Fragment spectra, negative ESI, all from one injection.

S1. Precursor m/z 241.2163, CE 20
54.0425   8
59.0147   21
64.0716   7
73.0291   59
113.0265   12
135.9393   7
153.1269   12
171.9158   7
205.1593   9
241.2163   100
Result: Best ion formula, uncertain: C15H29O2-. Estimated probability 0.64. RT = 11.0 min.
Assigned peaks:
241.2163 precursor
153.1269 C10H17O- (C5H12O lost)
73.0291 C3H5O2-
59.0147 C2H3O2-

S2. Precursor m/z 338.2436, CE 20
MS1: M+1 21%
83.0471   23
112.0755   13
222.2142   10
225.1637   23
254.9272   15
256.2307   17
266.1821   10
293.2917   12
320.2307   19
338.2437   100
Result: Neutral losses: H2O to 320.2307. Ranked ion formulas (unconfirmed): C18H32N3O3- (score 0.76, explains 46%). The first would be C18H33N3O3 as [M-H]-. Assuming C18H32N3O3-: fragment formulas: 320.2307 C18H30N3O2-, 256.2307 C15H30NO2-, 225.1637 C17H21-, 112.0755 C6H10NO-. RT = 11.1 min

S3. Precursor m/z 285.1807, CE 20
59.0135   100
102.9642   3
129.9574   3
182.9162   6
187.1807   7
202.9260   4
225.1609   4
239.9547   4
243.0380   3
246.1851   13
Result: Ranked ion formulas (unconfirmed): C14H25N2O4- (score 0.33, explains 49%). The spectrum may be mixed. RT = 11.1 min

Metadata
Organism listed for the study: Mesocricetus auratus
Acquired on: Agilent 6545 QTOF
Sample metadata: material: Brain; chromatography: Reversed phase; Agilent InfinityLab Poroshell 120 EC-C18 (100 x 3mm,2.7um)
Project: Advanced Lipidomics Using UHPLC-ESI-QTOF-MS/MS Reveals Novel Lipids in Hibernating Syrian Hamsters
